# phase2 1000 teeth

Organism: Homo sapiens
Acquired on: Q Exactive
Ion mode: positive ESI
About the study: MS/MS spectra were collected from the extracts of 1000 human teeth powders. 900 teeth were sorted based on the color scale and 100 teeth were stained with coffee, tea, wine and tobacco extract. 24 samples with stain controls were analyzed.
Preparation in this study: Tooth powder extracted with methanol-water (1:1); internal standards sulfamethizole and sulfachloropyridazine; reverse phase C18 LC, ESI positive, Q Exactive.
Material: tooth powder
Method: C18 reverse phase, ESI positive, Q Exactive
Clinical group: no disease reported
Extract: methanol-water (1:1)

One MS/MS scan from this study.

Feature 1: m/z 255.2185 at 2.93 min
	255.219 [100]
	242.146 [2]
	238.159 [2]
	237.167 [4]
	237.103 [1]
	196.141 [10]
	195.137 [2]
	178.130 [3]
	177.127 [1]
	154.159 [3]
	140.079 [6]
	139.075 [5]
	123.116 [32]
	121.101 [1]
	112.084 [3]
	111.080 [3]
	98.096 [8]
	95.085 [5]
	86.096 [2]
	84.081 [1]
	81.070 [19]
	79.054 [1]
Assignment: Low-mass fragments fit 154.159 C10H20N+, 98.096 C6H12N+, 86.096 C5H12N+.
